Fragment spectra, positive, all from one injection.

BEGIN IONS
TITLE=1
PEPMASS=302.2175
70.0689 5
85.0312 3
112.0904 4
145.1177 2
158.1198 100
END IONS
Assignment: Unknown. Observed at 4.1 min.

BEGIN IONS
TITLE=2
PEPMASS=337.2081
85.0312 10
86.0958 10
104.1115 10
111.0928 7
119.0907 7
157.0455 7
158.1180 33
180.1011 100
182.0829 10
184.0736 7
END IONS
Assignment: Tentative composition C16H30N2NaO4+. This ion alone may not settle the call. Observed at 4.1 min.
Peak assignments: 86.0958 C5H12N+; 111.0928 C6H11N2+; 158.1180 C8H16NO2+; 180.1011 C8H15NNaO2+; 182.0829 C9H12NO3+

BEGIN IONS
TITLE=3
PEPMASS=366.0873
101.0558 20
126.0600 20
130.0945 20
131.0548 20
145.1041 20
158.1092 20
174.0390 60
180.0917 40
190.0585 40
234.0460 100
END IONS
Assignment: Precursor loses C5H8O4 to 234.0460, C6H8O6 to 190.0585. Observed at 4.1 min.

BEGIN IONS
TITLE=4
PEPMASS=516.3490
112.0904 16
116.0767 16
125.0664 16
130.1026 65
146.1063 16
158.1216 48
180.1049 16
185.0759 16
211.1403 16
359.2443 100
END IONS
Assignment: Unassigned. Observed at 4.1 min.

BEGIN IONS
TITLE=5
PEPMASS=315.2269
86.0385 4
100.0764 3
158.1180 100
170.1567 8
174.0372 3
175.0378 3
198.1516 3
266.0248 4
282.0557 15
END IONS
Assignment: Tentative composition C16H31N2O4+. Observed at 4.1 min.
Peak assignments: 158.1180 C8H16NO2+; 170.1567 C10H20NO+

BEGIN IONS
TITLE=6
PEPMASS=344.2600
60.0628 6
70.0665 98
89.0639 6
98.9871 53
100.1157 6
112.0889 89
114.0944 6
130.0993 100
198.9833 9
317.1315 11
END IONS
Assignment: Low-mass fragments fit 70.0665 C4H8N+. Possible markers: 70.0665 (proline immonium). Candidate ion formulas, none certain: C22H34NO2+ 0.19. Observed at 4.1 min.

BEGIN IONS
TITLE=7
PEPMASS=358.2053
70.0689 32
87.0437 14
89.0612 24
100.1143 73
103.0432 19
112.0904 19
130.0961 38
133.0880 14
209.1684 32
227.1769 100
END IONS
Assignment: Low-mass fragments fit 100.1143 C6H14N+, 89.0612 C4H9O2+, 87.0437 C4H7O2+. Possible markers: 89.0612 (polyethylene glycol unit). Observed at 4.1 min.

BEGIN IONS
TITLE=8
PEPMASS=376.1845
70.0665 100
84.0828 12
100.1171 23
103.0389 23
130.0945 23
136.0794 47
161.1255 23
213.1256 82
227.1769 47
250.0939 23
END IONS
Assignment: Tentative composition C19H26N3O5+. Observed at 4.1 min.

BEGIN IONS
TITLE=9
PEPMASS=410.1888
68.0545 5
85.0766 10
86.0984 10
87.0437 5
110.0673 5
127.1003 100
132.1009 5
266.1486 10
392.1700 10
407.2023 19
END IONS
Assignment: Low-mass fragments fit 86.0984 C5H12N+, 85.0766 C4H9N2+. Observed at 4.1 min.

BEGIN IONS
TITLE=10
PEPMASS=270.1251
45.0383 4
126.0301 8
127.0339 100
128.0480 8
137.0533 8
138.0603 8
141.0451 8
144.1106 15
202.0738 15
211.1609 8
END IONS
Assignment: Candidate ion formulas, none certain: C12H20N3O2S+ 0.09. Observed at 4.1 min.

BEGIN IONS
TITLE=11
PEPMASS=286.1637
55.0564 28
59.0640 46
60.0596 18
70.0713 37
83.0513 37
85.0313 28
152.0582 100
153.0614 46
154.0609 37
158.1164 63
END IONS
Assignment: Tentative composition C14H24NO5+. This spectrum alone may not be enough to confirm it. Much of the strong signal is not assigned to this ion. Observed at 4.1 min.

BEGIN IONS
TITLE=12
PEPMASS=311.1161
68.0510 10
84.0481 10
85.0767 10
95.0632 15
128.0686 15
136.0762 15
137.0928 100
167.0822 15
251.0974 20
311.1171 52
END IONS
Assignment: Precursor loses C2H4O2 to 251.0974. Low-mass fragments fit 85.0767 C4H9N2+, 68.0510 C4H6N+. Observed at 4.1 min.

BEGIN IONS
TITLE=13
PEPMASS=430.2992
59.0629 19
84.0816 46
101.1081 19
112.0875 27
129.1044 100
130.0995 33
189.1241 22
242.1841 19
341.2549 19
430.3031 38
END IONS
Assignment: Low-mass fragments fit 129.1044 C6H13N2O+, 101.1081 C5H13N2+, 84.0816 C5H10N+. Possible markers: 84.0816 (lysine or pipecolate immonium). Observed at 4.1 min.

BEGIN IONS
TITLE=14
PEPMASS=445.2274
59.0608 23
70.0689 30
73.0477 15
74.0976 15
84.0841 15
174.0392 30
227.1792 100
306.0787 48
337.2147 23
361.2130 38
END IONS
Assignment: Low-mass fragments fit 74.0976 C4H12N+, 59.0608 C2H7N2+. Observed at 4.1 min.

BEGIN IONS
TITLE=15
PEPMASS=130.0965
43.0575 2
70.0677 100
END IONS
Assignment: C5H12N3O+; most likely C5H11N3O as [M+H]+. No structure assigned. Much of the strong signal is not assigned to this ion. Observed at 4.1 min.

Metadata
Sample origin: Haliotis discus hannai
Instrument: ABI Sciex 5600 TripleTOF
Sample metadata: treatment: 31 °C acute heat for 3 hours; method: positive ion mode, HILIC; acclimation: 30 °C for 62 days; material: hepatopancreas; chromatography: HILIC; Acquity UPLC BEH Amide (100 x 2.1mm, 1.7µm); heat exposure: group H exposure to 31°C for 3hours
Title: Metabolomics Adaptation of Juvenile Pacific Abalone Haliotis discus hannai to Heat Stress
